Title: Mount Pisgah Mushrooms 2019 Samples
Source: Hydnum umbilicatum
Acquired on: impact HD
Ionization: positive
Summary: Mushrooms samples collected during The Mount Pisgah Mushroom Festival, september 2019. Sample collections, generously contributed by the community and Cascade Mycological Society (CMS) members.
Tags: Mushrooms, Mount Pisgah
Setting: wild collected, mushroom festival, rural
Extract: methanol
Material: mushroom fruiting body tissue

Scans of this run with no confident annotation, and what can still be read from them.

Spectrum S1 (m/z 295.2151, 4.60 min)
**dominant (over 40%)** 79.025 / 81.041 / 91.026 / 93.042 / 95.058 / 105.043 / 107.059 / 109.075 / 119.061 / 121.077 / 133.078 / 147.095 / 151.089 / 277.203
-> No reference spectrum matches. No confident formula. Neutral losses: H2O to 277.203. By mass alone: 119.061 C7H7N2+, 109.075 C6H9N2+.

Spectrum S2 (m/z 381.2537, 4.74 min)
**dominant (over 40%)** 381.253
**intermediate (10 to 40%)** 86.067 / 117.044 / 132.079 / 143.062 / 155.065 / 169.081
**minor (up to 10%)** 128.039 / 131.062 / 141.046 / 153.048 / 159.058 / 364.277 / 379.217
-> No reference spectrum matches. No confident formula. By mass alone: 117.044 C7H5N2+.

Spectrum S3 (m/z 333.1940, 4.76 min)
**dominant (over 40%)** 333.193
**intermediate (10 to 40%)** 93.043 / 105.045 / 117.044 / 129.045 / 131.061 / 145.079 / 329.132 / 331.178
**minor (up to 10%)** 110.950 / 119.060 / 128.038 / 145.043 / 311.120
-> Ion formula probably C17H25N4O3+. This scan alone may not settle the call.

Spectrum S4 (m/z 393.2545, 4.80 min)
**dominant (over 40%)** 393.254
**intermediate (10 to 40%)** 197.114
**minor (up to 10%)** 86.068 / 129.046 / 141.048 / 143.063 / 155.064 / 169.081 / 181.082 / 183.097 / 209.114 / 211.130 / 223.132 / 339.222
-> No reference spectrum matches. No confident formula. Neutral losses: 3 H2O to 339.222.

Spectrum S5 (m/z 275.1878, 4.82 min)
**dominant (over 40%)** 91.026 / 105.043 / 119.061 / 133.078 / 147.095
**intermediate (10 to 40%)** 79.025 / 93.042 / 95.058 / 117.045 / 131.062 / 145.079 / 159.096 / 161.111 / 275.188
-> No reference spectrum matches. No confident formula. By mass alone: 119.061 C7H7N2+, 117.045 C7H5N2+.

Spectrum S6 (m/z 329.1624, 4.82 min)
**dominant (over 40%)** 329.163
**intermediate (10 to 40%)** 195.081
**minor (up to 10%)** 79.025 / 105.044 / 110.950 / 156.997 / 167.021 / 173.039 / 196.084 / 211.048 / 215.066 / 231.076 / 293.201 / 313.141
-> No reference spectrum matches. No confident formula. By mass alone: 105.044 C6H5N2+.

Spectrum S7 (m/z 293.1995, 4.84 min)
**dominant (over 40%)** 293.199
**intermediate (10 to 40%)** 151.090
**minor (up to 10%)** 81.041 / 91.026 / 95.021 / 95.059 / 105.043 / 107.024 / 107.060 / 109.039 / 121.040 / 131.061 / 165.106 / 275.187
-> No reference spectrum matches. No confident formula. By mass alone: 131.061 C8H7N2+, 107.060 C6H7N2+.

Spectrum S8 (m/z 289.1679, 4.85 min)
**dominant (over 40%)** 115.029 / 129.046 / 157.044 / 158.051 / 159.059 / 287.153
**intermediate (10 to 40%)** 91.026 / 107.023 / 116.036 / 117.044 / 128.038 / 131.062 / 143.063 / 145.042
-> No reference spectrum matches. No confident formula. By mass alone: 117.044 C7H5N2+.

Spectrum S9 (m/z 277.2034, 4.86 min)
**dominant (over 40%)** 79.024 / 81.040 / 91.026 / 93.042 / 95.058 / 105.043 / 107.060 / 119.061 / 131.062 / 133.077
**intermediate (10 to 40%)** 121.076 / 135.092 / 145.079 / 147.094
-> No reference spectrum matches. No confident formula. By mass alone: 121.076 C7H9N2+, 107.060 C6H7N2+.

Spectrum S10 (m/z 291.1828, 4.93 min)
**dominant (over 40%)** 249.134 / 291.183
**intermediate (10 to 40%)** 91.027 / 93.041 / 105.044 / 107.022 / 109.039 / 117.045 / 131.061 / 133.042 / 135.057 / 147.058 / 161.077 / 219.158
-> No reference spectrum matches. No confident formula. Neutral losses: C3H6 to 249.134. By mass alone: 117.045 C7H5N2+, 109.039 C5H5N2O+, 105.044 C6H5N2+.

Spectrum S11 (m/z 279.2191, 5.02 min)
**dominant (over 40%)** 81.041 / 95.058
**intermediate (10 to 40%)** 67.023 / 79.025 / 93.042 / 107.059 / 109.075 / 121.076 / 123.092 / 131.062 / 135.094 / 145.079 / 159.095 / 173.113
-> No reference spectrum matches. No confident formula. By mass alone: 123.092 C7H11N2+, 121.076 C7H9N2+.

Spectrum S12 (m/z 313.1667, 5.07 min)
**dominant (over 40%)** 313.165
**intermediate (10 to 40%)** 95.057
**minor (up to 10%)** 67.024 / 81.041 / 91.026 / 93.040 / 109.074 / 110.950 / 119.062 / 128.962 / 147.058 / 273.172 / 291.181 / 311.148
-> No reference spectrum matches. No confident formula.

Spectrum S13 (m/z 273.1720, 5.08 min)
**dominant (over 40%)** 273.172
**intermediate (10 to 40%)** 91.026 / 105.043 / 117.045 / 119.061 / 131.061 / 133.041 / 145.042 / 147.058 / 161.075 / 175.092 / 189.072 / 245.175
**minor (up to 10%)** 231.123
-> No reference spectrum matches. No confident formula. By mass alone: 119.061 C7H7N2+, 117.045 C7H5N2+.

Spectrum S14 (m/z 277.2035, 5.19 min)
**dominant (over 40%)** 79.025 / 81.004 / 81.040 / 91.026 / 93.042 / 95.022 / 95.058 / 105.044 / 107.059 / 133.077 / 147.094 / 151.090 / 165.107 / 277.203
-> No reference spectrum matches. No confident formula.

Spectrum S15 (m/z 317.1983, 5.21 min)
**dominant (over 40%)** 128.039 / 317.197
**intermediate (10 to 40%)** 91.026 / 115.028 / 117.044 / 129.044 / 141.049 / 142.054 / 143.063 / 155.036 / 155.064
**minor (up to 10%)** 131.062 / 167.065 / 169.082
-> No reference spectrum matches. No confident formula. By mass alone: 117.044 C7H5N2+.
